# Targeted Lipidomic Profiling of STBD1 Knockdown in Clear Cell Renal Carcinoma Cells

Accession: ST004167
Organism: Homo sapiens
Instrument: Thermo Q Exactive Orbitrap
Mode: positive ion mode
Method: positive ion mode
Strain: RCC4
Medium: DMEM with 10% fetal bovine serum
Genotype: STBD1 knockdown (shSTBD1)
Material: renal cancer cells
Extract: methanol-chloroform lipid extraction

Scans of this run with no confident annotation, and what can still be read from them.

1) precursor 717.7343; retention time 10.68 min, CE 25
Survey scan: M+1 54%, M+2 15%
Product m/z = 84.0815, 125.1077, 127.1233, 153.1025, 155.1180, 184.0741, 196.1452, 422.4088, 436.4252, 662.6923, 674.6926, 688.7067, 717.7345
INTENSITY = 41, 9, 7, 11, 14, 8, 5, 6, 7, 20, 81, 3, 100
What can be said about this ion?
Fragments with one fitting formula: 153.1025 C8H13N2O+, 127.1233 C7H15N2+, 125.1077 C7H13N2+, 84.0815 C5H10N+. Often a marker: 84.0815 (lysine or pipecolate immonium); isomers are possible.

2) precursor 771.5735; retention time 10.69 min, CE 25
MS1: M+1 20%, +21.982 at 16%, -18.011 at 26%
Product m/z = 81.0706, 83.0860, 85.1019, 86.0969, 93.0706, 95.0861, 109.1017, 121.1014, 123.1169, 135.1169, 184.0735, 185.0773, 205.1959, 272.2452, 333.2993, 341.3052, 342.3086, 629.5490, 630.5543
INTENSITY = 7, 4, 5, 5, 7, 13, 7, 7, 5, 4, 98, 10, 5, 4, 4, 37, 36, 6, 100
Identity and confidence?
The ion is C43H81NO8P+. Likely class: Glycerophospholipids. What was isolated is the M+1 isotope of that ion.

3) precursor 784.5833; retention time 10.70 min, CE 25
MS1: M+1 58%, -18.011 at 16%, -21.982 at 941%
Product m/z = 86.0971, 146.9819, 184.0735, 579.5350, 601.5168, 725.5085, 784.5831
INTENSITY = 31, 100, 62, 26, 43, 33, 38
assignment = C5H12N+, C2H5NaO4P+, -, C35H72NaO4+, -, -, C42H84NNaO8P+ precursor
What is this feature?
Best ion formula, uncertain: C42H84NNaO8P+. Likely class: Glycerophospholipids.

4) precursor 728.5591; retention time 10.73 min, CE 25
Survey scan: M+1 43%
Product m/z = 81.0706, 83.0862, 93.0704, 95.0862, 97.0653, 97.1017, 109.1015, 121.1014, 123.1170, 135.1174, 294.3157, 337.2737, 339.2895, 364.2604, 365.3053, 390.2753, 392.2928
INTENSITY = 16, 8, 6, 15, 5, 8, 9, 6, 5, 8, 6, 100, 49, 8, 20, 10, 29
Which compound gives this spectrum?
The ion is C41H79NO7P+.

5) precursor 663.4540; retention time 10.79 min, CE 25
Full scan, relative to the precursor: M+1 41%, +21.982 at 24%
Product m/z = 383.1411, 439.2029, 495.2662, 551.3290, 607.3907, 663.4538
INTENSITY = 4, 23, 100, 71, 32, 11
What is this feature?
Likely Tris(2,4-di-tert-butylphenyl)phosphate, CC(C)(C)c1ccc(OP(=O)(Oc2ccc(C(C)(C)C)cc2C(C)(C)C)Oc2ccc(C(C)(C)C)cc2C(C)(C)C)c(C(C)(C)C)c1 (C42H63O4P, [M+H]+).

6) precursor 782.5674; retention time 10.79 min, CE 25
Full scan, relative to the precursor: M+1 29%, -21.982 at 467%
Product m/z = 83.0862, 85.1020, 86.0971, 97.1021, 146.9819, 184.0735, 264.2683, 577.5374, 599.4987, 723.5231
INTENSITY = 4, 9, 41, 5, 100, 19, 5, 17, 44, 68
assignment = C6H11+, C6H13+, C5H12N+, C7H13+, C2H5NaO4P+, -, C16H35NNa+, C41H69O+, -, -
What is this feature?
Tentatively the lipid PC 34:1 (C42H82NO8P, [M+Na]+).

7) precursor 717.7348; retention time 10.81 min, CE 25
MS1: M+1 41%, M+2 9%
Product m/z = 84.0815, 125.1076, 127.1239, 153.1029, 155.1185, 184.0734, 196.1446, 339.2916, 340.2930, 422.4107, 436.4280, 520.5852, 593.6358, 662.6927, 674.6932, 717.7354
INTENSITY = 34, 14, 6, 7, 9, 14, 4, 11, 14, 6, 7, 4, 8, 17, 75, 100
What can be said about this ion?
Fragments with one fitting formula: 155.1185 C8H15N2O+, 153.1029 C8H13N2O+, 127.1239 C7H15N2+, 125.1076 C7H13N2+, 84.0815 C5H10N+. Often a marker: 84.0815 (lysine or pipecolate immonium); isomers are possible.

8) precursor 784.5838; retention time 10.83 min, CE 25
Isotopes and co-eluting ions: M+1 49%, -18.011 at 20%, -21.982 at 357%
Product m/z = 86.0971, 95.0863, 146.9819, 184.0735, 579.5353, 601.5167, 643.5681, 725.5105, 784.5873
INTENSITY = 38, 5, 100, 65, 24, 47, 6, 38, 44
assignment = C5H12N+, C7H11+, C2H5NaO4P+, -, C35H72NaO4+, -, C40H76NaO4+ (C2H8NO4P lost), -, C42H84NNaO8P+ precursor
What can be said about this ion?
Best ion formula, uncertain: C42H84NNaO8P+. Likely class: Glycerophospholipids.

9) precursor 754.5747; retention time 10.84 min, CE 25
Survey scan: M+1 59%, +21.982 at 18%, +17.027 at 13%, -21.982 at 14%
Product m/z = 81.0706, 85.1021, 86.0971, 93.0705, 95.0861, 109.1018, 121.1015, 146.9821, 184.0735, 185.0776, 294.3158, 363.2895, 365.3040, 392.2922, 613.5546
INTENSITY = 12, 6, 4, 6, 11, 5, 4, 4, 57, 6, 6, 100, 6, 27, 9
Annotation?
The ion is C43H81NO7P+.

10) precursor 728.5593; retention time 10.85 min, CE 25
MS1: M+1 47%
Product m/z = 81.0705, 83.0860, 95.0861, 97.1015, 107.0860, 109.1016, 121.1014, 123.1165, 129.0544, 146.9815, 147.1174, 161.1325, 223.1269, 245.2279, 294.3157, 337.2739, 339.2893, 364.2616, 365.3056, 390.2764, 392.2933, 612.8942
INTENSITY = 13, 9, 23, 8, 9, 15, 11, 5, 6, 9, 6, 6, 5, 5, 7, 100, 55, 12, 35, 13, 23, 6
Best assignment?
The ion is C41H79NO7P+.

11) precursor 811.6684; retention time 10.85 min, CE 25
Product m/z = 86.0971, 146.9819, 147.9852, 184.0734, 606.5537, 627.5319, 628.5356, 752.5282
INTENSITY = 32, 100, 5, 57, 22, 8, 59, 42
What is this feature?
The ion is C47H92N2O6P+. The spectrum may be mixed.

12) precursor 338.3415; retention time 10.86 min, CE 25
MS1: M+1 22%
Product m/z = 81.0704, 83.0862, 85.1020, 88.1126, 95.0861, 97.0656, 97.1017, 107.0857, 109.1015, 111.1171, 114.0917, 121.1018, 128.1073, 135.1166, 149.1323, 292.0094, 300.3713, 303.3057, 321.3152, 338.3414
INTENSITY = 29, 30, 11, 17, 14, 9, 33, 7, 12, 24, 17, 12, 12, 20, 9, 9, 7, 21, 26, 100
assignment = C6H9+, C6H11+, C6H13+, C5H14N+, C7H11+, C6H9O+, C7H13+, C8H11+, C8H13+, C8H15+, C6H12NO+, C9H13+, C7H14NO+, C10H15+, C11H17+ (C11H27NO lost), -, -, C22H39+ (H2O + NH3 lost), -, C22H44NO+ precursor
What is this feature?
Likely formula C22H43NO ([M+H]+, ion C22H44NO+). Likely class: Fatty Acyls.

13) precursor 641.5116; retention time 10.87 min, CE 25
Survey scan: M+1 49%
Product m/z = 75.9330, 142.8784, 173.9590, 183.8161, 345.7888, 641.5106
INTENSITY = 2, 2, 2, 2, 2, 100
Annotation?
Reads as inorganic or metal-containing ion.

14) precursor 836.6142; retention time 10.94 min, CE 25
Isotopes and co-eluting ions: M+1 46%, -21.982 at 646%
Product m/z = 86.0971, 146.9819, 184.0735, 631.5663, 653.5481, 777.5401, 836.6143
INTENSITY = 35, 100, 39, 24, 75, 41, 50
assignment = C5H12N+, C2H5NaO4P+, -, C39H76NaO4+, -, -, C46H88NNaO8P+ precursor
Best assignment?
Likely formula C46H88NO8P ([M+Na]+, ion C46H88NNaO8P+). Likely class: Glycerophospholipids. A better scan would help confirm this.

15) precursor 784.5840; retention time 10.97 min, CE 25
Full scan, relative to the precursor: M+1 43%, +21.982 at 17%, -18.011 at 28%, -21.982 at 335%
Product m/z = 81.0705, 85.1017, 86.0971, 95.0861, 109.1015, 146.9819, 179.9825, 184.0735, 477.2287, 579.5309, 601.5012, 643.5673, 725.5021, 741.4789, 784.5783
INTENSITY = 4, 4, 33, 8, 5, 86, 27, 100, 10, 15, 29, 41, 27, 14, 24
assignment = C6H9+, C6H13+, C5H12N+, C7H11+, C8H13+, C2H5NaO4P+, -, -, -, -, -, C40H76NaO4+ (C2H8NO4P lost), -, -, C42H84NNaO8P+ precursor
Which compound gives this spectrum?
Best ion formula, uncertain: C42H84NNaO8P+. Likely class: Glycerophospholipids. Another ion of the same compound would help confirm this.
